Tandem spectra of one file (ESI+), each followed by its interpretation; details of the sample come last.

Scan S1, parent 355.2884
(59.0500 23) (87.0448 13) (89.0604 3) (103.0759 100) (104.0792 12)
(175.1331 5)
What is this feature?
Best ion formula, uncertain: C17H40NO6+. The selected precursor is its M+1 isotope peak. Elutes at 45 s.

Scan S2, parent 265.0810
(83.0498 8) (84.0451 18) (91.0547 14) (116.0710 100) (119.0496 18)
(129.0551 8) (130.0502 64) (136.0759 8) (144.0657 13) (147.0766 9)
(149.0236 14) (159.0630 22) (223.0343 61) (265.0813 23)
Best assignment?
Losses from the precursor: C3H6 to 223.0343. By mass alone: 147.0766 C5H11N2O3+, 144.0657 C6H10NO3+, 130.0502 C5H8NO3+, 116.0710 C5H10NO2+, 91.0547 C7H7+, 84.0451 C4H6NO+, 83.0498 C5H7O+. Formula candidates: C10H12F3N2O3+ 0.11. Elutes at 45 s.

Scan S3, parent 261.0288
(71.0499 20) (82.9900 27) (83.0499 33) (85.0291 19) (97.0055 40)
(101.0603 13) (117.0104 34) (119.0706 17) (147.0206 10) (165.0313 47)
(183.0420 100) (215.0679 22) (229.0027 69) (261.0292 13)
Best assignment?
Reads as calcium adduct ion (CaC8H13O7+). Elutes at 46 s.

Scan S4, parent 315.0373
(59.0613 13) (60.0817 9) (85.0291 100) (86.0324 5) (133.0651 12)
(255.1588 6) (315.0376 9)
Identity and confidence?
Best ion formula, uncertain: C7H18NaO8P2+. This scan alone may not settle the call. Elutes at 47 s.
Annotated peaks: 315.0376 = C7H18NaO8P2+ precursor | 85.0291 = C4H5O2+
Structure candidates for C7H18O8P2 [M+Na]+, most likely first: CP(=O)(O)OCC(CO)(CO)COP(C)(=O)O, p=0.23 | not listed, p=0.77

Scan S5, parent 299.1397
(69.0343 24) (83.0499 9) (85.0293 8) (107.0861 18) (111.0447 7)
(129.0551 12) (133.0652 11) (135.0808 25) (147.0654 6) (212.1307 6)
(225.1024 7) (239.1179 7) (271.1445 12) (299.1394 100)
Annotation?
Formula candidates: C17H19N2O3+ 0.78. Top candidate: [M+H]+ of C17H18N2O3. If C17H19N2O3+: peaks explained: 271.1445 C16H19N2O2+, 239.1179 C15H15N2O+, 225.1024 C14H13N2O+, 135.0808 C9H11O+, 133.0652 C9H9O+, 129.0551 C6H9O3+, 111.0447 C6H7O2+, 107.0861 C8H11+, 85.0293 C4H5O2+, 83.0499 C5H7O+, 69.0343 C4H5O+. Elutes at 51 s.

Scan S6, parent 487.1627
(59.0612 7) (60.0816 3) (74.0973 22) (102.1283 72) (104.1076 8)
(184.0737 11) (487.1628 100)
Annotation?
By mass alone: 104.1076 C5H14NO+, 102.1283 C6H16N+, 74.0973 C4H12N+, 59.0612 C2H7N2+. Elutes at 54 s.

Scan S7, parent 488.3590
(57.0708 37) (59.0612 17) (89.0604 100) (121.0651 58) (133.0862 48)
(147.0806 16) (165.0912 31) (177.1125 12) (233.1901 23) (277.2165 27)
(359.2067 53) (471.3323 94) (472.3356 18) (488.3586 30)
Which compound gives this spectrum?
Likely CC(C)(C)CC(C)(C)c1ccc(OCCOCCOCCOCCOCCOCCO)cc1 (C26H46O7, [M+NH4]+). Class: Benzene and substituted derivatives. Elutes at 68 s.
Annotated peaks: 488.3586 = C26H50NO7+ precursor | 471.3323 = C26H47O7+ loss of NH3 | 359.2067 = C18H31O7+ | 233.1901 = C16H25O+ | 165.0912 = C10H13O2+ | 147.0806 = C10H11O+ | 121.0651 = C8H9O+ | 57.0708 = C4H9+
Structure candidates for C26H46O7 [M+NH4]+, most likely first: CC(C)(C)CC(C)(C)c1ccc(OCCOCCOCCOCCOCCOCCO)cc1, p=0.77 | not listed, p=0.23

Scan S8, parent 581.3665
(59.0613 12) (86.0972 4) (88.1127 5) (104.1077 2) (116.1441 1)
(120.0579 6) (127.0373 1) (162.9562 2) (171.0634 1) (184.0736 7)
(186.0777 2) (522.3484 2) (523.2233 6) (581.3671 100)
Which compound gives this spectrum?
By mass alone: 116.1441 C7H18N+, 104.1077 C5H14NO+, 88.1127 C5H14N+, 86.0972 C5H12N+, 59.0613 C2H7N2+. Elutes at 69 s.

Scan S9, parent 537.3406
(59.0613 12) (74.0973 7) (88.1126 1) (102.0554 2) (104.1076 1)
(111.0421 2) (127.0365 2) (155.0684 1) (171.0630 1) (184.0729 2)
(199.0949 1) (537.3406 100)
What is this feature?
Composition C28H50NaO8+; not identified further. Another ion of the same compound would help confirm this. Elutes at 70 s.

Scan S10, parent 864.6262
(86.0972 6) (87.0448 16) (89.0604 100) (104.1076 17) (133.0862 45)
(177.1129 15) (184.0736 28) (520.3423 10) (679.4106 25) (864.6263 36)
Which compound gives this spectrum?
[M+NH4]+ of C42H86O16; a weak lead is CCCCCCCCCCCCOCCOCCOCCOCCOCCOCCOCCOCCOCCOCCOCCOCCOCCOCCOCCO or something close to it. Elutes at 78 s.
Annotated peaks: 864.6263 = C42H90NO16+ precursor | 679.4106 = C30H63O16+ | 184.0736 = C9H12O4+• | 177.1129 = C8H17O4+ | 133.0862 = C6H13O3+ | 89.0604 = C4H9O2+ | 87.0448 = C4H7O2+
Structure candidates for C42H86O16 [M+NH4]+, most likely first: CCCCCCCCCCCCOCCOCCOCCOCCOCCOCCOCCOCCOCCOCCOCCOCCOCCOCCOCCO, p=0.50 | not listed, p=0.50

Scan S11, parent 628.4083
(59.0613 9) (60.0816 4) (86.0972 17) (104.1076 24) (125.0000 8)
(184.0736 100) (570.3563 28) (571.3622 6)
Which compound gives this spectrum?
By mass alone: 104.1076 C5H14NO+, 86.0972 C5H12N+, 59.0613 C2H7N2+. Elutes at 80 s.

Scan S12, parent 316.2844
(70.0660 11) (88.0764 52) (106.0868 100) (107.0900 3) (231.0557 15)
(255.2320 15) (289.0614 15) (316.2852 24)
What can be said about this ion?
Likely N,N-bis(2-hydroxyethyl)tetradecanamide, CCCCCCCCCCCCCC(=O)N(CCO)CCO or a close isomer (C18H37NO3, [M+H]+). Class: Fatty Acyls. Elutes at 83 s.
Annotated peaks: 316.2852 = C18H38NO3+ precursor | 255.2320 = C16H31O2+ loss of C2H7NO | 106.0868 = C4H12NO2+ | 88.0764 = C4H10NO+ | 70.0660 = C4H8N+
Structure candidates for C18H37NO3 [M+H]+, most likely first: N,N-bis(2-hydroxyethyl)tetradecanamide, CCCCCCCCCCCCCC(=O)N(CCO)CCO, p=0.72 | not listed, p=0.28

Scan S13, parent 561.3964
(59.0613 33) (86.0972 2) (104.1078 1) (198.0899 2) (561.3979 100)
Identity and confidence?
Best ion formula, uncertain: C28H58NaO9+. Another ion of the same compound would help confirm this. Elutes at 88 s.

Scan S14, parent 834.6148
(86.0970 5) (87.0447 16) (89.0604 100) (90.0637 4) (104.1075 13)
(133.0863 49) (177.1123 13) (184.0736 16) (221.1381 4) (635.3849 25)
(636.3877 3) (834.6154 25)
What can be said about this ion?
[M+NH4]+ of C41H84O15; a weak lead is CCCCCCCCCCCCCOCCOCCOCCOCCOCCOCCOCCOCCOCCOCCOCCOCCOCCOCCO or something close to it. Elutes at 89 s.
Annotated peaks: 834.6154 = C41H88NO15+ precursor | 635.3849 = C28H59O15+ | 184.0736 = C9H12O4+• | 177.1123 = C8H17O4+ | 133.0863 = C6H13O3+ | 89.0604 = C4H9O2+ | 87.0447 = C4H7O2+
Structure candidates for C41H84O15 [M+NH4]+, most likely first: CCCCCCCCCCCCCOCCOCCOCCOCCOCCOCCOCCOCCOCCOCCOCCOCCOCCOCCO, p=0.64 | not listed, p=0.36

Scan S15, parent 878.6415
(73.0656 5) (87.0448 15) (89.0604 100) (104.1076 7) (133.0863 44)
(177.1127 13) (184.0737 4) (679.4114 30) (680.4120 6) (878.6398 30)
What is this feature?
Best ion formula, uncertain: C43H92NO16+. Elutes at 90 s.
Annotated peaks: 878.6398 = C43H92NO16+ precursor | 679.4114 = C30H63O16+ | 177.1127 = C8H17O4+ | 133.0863 = C6H13O3+ | 89.0604 = C4H9O2+ | 87.0448 = C4H7O2+ | 73.0656 = C4H9O+
Structure candidates for C43H88O16 [M+NH4]+, most likely first: CCCCCCCCCCCCCOCCOCCOCCOCCOCCOCCOCCOCCOCCOCCOCCOCCOCCOCCOCCO, p=0.34 | not listed, p=0.66

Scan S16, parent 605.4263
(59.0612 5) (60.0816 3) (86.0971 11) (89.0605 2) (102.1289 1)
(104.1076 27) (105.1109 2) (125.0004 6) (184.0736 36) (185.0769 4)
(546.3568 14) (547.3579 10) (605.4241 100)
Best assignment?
Losses from the precursor: C3H9N to 546.3568. By mass alone: 104.1076 C5H14NO+, 89.0605 C4H9O2+, 86.0971 C5H12N+, 60.0816 C3H10N+, 59.0612 C2H7N2+. Elutes at 90 s.

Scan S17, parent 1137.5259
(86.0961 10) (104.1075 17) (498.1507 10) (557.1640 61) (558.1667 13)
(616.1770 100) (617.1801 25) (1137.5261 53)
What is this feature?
By mass alone: 104.1075 C5H14NO+, 86.0961 C5H12N+. Elutes at 96 s.

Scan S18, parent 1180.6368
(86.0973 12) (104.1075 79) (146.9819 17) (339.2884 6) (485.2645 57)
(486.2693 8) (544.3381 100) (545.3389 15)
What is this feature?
By mass alone: 104.1075 C5H14NO+, 86.0973 C5H12N+. Elutes at 101 s.

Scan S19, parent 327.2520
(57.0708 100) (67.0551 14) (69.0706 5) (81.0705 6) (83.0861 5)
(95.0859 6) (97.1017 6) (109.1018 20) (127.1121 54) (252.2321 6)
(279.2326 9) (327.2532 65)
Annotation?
Best ion formula, uncertain: C19H35O4+. Elutes at 103 s.
Annotated peaks: 327.2532 = C19H35O4+ precursor | 279.2326 = C18H31O2+ loss of CH4O2 | 127.1121 = C8H15O+ | 109.1018 = C8H13+ | 97.1017 = C7H13+ | 95.0859 = C7H11+ | 83.0861 = C6H11+ | 81.0705 = C6H9+ | 69.0706 = C5H9+ | 67.0551 = C5H7+ | 57.0708 = C4H9+

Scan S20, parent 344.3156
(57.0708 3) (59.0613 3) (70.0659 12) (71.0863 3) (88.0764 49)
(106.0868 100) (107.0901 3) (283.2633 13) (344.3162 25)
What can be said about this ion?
Likely N,N-bis(2-hydroxyethyl)hexadecanamide, CCCCCCCCCCCCCCCC(=O)N(CCO)CCO or a close isomer (C20H41NO3, [M+H]+). Class: Fatty Acyls. Elutes at 116 s.
Annotated peaks: 344.3162 = C20H42NO3+ precursor | 283.2633 = C18H35O2+ loss of C2H7NO | 106.0868 = C4H12NO2+ | 88.0764 = C4H10NO+ | 70.0659 = C4H8N+
Structure candidates for C20H41NO3 [M+H]+, most likely first: N,N-bis(2-hydroxyethyl)hexadecanamide, CCCCCCCCCCCCCCCC(=O)N(CCO)CCO, p=0.78 | not listed, p=0.22

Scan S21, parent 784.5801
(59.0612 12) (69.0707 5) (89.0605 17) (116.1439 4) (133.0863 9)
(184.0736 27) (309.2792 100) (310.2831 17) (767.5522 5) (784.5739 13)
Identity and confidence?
Ion C40H82NO13+, likely [M+NH4]+ of C40H78O13; structure open. This scan alone may not settle the call. Elutes at 143 s.
Annotated peaks: 784.5739 = C40H82NO13+ precursor | 767.5522 = C40H79O13+ loss of NH3 | 309.2792 = C20H37O2+ | 184.0736 = C9H12O4+• | 133.0863 = C6H13O3+ | 89.0605 = C4H9O2+ | 69.0707 = C5H9+
Structure candidates for C40H78O13 [M+NH4]+, most likely first: CCCCCCCCC=CCCCCCCCC(=O)OCCOCCOCCOCCOCCOCCOCCOCCOCCOCCOCCO (in silico), p=0.14 | not listed, p=0.86

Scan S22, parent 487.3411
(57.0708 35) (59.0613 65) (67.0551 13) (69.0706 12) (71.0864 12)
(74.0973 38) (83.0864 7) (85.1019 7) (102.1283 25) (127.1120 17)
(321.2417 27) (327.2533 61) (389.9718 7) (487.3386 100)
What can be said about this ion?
By mass alone: 102.1283 C6H16N+, 85.1019 C6H13+, 83.0864 C6H11+, 74.0973 C4H12N+, 71.0864 C5H11+, 69.0706 C5H9+, 67.0551 C5H7+, 59.0613 C2H7N2+, 57.0708 C4H9+. Elutes at 159 s.

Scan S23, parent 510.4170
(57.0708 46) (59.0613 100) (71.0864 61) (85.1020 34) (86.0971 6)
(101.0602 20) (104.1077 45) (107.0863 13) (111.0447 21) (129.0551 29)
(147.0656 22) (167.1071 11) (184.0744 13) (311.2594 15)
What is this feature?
Best ion formula, uncertain: C30H56NO5+. Another ion of the same compound would help confirm this. Elutes at 163 s.
Annotated peaks: 311.2594 = C19H35O3+ | 184.0744 = C9H12O4+• | 167.1071 = C10H15O2+ | 147.0656 = C6H11O4+ | 129.0551 = C6H9O3+ | 111.0447 = C6H7O2+ | 107.0863 = C8H11+ | 104.1077 = C5H14NO+ | 101.0602 = C5H9O2+ | 86.0971 = C5H12N+ | 85.1020 = C6H13+ | 71.0864 = C5H11+ | 57.0708 = C4H9+

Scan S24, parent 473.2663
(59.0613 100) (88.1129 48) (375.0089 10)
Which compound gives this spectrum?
By mass alone: 88.1129 C5H14N+, 59.0613 C2H7N2+. Formula candidates: C26H37N2O6+ 0.10. Elutes at 165 s.

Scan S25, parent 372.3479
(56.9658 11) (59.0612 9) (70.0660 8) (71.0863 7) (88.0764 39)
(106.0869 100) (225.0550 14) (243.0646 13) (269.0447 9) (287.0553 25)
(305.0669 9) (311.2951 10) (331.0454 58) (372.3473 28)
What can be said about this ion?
[M+H]+ of C22H45NO3; a weak lead is N,N-bis(2-hydroxyethyl)octadecanamide, CCCCCCCCCCCCCCCCCC(=O)N(CCO)CCO or something close to it. Class: Fatty Acyls. Elutes at 168 s.
Annotated peaks: 372.3473 = C22H46NO3+ precursor | 311.2951 = C20H39O2+ loss of C2H7NO | 106.0869 = C4H12NO2+ | 88.0764 = C4H10NO+ | 71.0863 = C5H11+ | 70.0660 = C4H8N+
Structure candidates for C22H45NO3 [M+H]+, most likely first: N,N-bis(2-hydroxyethyl)octadecanamide, CCCCCCCCCCCCCCCCCC(=O)N(CCO)CCO, p=0.67 | 2-(2-hydroxyethylamino)ethyl octadecanoate, CCCCCCCCCCCCCCCCCC(=O)OCCNCCO, p=0.06 | not listed, p=0.27

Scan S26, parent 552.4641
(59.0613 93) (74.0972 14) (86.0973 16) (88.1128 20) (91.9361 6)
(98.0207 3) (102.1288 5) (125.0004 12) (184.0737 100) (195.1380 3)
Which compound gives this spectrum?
By mass alone: 102.1288 C6H16N+, 88.1128 C5H14N+, 86.0973 C5H12N+, 74.0972 C4H12N+, 59.0613 C2H7N2+. Elutes at 174 s.

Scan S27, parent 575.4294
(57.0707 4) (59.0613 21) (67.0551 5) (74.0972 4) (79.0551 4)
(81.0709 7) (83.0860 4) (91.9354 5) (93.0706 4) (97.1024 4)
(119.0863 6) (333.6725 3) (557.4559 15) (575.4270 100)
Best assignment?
By mass alone: 119.0863 C9H11+, 97.1024 C7H13+, 93.0706 C7H9+, 83.0860 C6H11+, 81.0709 C6H9+, 79.0551 C6H7+, 74.0972 C4H12N+, 67.0551 C5H7+, 59.0613 C2H7N2+, 57.0707 C4H9+. Elutes at 228 s.

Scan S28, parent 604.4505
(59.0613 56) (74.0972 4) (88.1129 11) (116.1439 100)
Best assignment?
By mass alone: 116.1439 C7H18N+, 88.1129 C5H14N+, 59.0613 C2H7N2+. Elutes at 241 s.

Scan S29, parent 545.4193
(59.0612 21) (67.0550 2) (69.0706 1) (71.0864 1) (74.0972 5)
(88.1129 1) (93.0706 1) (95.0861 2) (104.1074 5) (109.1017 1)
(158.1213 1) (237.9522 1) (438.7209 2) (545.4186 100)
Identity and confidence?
By mass alone: 109.1017 C8H13+, 104.1074 C5H14NO+, 95.0861 C7H11+, 93.0706 C7H9+, 88.1129 C5H14N+, 74.0972 C4H12N+, 71.0864 C5H11+, 69.0706 C5H9+, 67.0550 C5H7+, 59.0612 C2H7N2+. Elutes at 265 s.

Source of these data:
Source: Homo sapiens
Extract: chloroform/methanol (2:1)
Material: plasma
Title: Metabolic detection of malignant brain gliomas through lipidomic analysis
